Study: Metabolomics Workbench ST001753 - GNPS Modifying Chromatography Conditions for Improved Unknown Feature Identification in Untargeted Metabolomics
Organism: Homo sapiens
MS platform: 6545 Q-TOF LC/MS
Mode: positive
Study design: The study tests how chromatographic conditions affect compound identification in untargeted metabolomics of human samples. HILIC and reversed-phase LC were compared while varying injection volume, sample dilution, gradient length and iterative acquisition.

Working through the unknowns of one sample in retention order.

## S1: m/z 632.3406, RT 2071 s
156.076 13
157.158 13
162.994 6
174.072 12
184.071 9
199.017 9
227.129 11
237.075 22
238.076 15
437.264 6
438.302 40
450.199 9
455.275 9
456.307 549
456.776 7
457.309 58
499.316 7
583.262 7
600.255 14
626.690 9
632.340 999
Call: [M+Na]+ of C32H51NO10; a weak lead is CC(CCC(=O)NCC(=O)O)C1CCC2C3CCC4CC(OC5OC(C(=O)O)C(O)C(O)C5O)CCC4(C)C3CCC12C or something close to it. Estimated probability 0.51.
Peak assignments: 237.075: C12H13O5+; 456.307: C26H43NNaO4+; 632.340: C32H51NNaO10+ precursor
Chance of each structure for C32H51NO10 [M+Na]+: CC(CCC(=O)NCC(=O)O)C1CCC2C3CCC4CC(OC5OC(C(=O)O)C(O)C(O)C5O)CCC4(C)C3CCC12C (0.40); not listed (0.60)

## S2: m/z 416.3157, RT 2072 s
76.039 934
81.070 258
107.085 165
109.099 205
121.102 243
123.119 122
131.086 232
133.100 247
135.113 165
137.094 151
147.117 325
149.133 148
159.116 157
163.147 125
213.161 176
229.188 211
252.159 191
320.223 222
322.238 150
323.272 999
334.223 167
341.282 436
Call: Precursor loses C2H5NO2 to 341.282. Formula candidates: C26H42NO3+, score 0.81. Assuming C26H42NO3+: fragment formulas: 341.282 C24H37O+, 323.272 C24H35+, 322.238 C19H32NO3+, 320.223 C19H30NO3+, 252.159 C14H22NO3+, 163.147 C12H19+, 159.116 C12H15+, 147.117 C11H15+, 133.100 C10H13+, 131.086 C10H11+, 121.102 C9H13+, 107.085 C8H11+, 81.070 C6H9+, 76.039 C2H6NO2+. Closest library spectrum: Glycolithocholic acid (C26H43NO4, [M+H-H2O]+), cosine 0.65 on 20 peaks; too weak to name it. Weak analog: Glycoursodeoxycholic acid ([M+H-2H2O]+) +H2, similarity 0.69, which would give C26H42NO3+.

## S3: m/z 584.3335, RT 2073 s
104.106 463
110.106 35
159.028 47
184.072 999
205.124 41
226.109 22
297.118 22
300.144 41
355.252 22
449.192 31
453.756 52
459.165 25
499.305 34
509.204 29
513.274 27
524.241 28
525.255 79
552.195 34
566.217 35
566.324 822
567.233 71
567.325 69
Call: Likely formula C30H50NO8P ([M+H]+, ion C30H51NO8P+). Likely class: Glycerophospholipids. Estimated probability 0.89.
Peak assignments: 104.106: C5H14NO+; 159.028: C6H7O5+; 184.072: C9H12O4+•; 566.324: C30H49NO7P+ loss of H2O

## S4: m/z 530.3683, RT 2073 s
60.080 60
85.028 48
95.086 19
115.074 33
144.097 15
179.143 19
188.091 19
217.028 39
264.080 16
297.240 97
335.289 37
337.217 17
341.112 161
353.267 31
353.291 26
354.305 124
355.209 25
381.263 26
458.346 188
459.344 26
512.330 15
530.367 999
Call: By mass alone: 85.028 C4H5O2+, 60.080 C3H10N+. Possible markers: 85.028 (the acylcarnitine marker).

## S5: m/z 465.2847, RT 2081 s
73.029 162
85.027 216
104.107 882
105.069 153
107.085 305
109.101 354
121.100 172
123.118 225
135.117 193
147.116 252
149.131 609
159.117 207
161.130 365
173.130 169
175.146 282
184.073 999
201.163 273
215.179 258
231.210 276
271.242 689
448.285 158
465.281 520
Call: By mass alone: 159.117 C12H15+, 147.116 C11H15+, 135.117 C10H15+, 109.101 C8H13+, 107.085 C8H11+, 104.107 C5H14NO+, 73.029 C3H5O2+. Possible markers: 104.107 (choline).

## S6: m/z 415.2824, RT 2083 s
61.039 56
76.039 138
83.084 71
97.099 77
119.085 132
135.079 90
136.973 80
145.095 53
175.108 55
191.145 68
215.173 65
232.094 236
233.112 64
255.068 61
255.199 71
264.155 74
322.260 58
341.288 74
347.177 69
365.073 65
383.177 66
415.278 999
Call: By mass alone: 119.085 C9H11+, 76.039 C2H6NO2+.

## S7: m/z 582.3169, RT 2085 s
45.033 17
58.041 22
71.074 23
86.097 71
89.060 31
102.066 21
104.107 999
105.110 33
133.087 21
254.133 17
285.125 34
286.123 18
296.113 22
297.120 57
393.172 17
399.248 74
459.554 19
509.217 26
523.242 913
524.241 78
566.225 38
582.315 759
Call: A weak lead: PC 20:3, C28H50NO8P, [M+Na]+. Estimated probability 0.56.
Peak assignments: 86.097: C5H12N+; 104.107: C5H14NO+; 523.242: C25H41NaO8P+ loss of C3H9N; 582.315: C28H50NNaO8P+ precursor

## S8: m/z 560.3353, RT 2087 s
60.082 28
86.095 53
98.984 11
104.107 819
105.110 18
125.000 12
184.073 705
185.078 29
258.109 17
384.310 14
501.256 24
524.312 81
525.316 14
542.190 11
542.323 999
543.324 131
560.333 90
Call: Likely the lipid LPC 20:4;O (C28H50NO8P, [M+H]+). Estimated probability 0.80.
Peak assignments: 86.095: C5H12N+; 104.107: C5H14NO+; 184.073: C5H15NO4P+; 524.312: C28H47NO6P+ loss of 2 H2O; 542.323: C28H49NO7P+ loss of H2O; 560.333: C28H51NO8P+ precursor

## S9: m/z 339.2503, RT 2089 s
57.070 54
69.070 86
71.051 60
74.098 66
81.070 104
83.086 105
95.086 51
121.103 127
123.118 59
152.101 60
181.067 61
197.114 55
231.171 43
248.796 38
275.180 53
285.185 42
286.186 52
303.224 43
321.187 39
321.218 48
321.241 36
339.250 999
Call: By mass alone: 95.086 C7H11+, 81.070 C6H9+, 69.070 C5H9+, 57.070 C4H9+.

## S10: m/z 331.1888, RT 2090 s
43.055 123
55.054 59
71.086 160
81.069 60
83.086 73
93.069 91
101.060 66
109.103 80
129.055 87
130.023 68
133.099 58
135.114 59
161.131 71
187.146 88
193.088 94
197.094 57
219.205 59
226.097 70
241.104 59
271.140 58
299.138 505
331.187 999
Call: By mass alone: 129.055 C6H9O3+, 83.086 C6H11+, 81.069 C6H9+, 71.086 C5H11+, 55.054 C4H7+, 43.055 C3H7+.

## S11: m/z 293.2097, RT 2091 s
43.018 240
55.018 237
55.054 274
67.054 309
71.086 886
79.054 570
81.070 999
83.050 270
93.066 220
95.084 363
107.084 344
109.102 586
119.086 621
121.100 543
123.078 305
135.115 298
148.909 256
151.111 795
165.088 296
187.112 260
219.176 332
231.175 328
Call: Formula candidates: C18H29O3+, score 0.76. Assuming C18H29O3+: peaks explained: 231.175 C16H23O+, 151.111 C10H15O+, 119.086 C9H11+, 83.050 C5H7O+, 81.070 C6H9+, 79.054 C6H7+, 71.086 C5H11+, 67.054 C5H7+, 55.054 C4H7+, 55.018 C3H3O+, 43.018 C2H3O+.

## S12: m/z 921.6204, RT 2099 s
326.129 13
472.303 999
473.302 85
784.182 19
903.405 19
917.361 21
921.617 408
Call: [2M+Na]+ of C26H43NO5; probably Glycoursodeoxycholic acid, CC(CCC(=O)NCC(=O)O)C1CCC2C3C(O)CC4CC(O)CCC4(C)C3CCC12C or a near isomer. Likely class: Steroids and steroid derivatives. This ion alone may not settle the call. Estimated probability 0.83.

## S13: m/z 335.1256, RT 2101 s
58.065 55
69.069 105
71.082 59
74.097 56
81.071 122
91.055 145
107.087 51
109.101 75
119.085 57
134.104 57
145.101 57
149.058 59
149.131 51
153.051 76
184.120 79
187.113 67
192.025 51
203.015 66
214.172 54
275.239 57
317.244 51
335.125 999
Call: Tentative composition C19H20NaO4+.

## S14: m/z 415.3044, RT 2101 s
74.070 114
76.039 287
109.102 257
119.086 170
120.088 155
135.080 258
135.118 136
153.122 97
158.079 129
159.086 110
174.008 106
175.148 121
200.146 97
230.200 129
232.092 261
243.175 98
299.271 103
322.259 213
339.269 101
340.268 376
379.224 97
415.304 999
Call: Ion formula C26H40NO3+; adduct and structure open. The selected precursor is its M+1 isotope peak.

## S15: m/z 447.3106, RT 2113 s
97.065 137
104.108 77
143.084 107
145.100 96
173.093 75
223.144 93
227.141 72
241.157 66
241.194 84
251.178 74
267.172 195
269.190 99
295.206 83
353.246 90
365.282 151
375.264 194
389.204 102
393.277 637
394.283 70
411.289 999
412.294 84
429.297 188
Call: Likely formula C27H42O5 ([M+H]+, ion C27H43O5+). Estimated probability 0.80.
Peak assignments: 97.065: C6H9O+; 145.100: C11H13+; 241.194: C18H25+; 269.190: C19H25O+; 353.246: C24H33O2+ loss of C3H10O3; 365.282: C26H37O+ loss of CH6O4; 393.277: C27H37O2+ loss of 3 H2O; 411.289: C27H39O3+ loss of 2 H2O; 429.297: C27H41O4+ loss of H2O
Chance of each structure for C27H42O5 [M+H]+: 7alpha,12alpha-dihydroxy-3-oxocholest-4-en-27-oic acid, CC(CCCC(C)C1CCC2C3C(O)CC4=CC(=O)CCC4(C)C3CC(O)C12C)C(=O)O (0.35); CC(CCC(O)C(C)C(=O)O)C1CCC2C3C(O)CC4=CC(=O)CCC4(C)C3CCC12C (0.07); not listed (0.58)

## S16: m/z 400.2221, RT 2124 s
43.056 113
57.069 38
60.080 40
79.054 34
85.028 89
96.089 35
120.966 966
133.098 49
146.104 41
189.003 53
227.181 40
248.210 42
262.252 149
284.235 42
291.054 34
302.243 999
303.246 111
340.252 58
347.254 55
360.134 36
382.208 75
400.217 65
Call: A weak lead: SPBP 18:2;O2, C18H36NO5P, [M+Na]+.

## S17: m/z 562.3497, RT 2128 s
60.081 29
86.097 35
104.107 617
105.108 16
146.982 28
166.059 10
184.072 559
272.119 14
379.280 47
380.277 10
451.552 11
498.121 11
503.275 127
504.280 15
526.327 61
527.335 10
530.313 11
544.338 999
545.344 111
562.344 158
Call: Likely the lipid PC 20:2 (C28H52NO8P, [M+H]+). Estimated probability 0.76.
Peak assignments: 104.107: C5H14NO+; 184.072: C5H15NO4P+; 503.275: C25H44O8P+ loss of C3H9N; 526.327: C28H49NO6P+ loss of 2 H2O; 544.338: C28H51NO7P+ loss of H2O; 562.344: C28H53NO8P+ precursor

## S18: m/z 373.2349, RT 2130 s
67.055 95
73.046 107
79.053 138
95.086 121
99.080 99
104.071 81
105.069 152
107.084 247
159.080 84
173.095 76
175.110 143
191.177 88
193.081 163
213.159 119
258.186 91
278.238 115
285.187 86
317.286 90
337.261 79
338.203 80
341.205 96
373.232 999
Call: Tentative composition C21H34NaO4+.

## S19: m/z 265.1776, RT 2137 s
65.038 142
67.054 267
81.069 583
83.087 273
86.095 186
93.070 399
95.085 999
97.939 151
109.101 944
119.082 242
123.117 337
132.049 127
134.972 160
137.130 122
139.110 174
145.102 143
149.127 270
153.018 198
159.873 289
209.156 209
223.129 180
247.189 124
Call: By mass alone: 123.117 C9H15+, 109.101 C8H13+, 95.085 C7H11+, 81.069 C6H9+, 67.054 C5H7+, 65.038 C5H5+.

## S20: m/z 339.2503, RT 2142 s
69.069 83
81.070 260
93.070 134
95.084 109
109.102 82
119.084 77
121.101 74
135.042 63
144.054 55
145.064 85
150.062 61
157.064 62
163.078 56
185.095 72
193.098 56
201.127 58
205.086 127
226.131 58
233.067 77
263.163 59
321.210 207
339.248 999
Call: By mass alone: 121.101 C9H13+, 93.070 C7H9+, 81.070 C6H9+, 69.069 C5H9+.

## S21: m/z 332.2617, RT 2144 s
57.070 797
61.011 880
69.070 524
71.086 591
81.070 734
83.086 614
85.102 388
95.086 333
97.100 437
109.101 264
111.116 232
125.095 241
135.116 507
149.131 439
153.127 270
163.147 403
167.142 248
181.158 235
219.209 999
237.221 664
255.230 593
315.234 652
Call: Precursor loses NH3 to 315.234. By mass alone: 111.116 C8H15+, 109.101 C8H13+, 95.086 C7H11+, 85.102 C6H13+, 83.086 C6H11+, 81.070 C6H9+, 69.070 C5H9+, 57.070 C4H9+. Formula candidates: C18H38NO2S+, score 0.36.

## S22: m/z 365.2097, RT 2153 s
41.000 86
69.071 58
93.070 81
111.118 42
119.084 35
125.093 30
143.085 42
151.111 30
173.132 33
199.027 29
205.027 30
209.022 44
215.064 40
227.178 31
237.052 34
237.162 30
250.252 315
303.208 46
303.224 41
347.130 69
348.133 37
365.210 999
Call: By mass alone: 173.132 C13H17+, 143.085 C11H11+, 93.070 C7H9+.
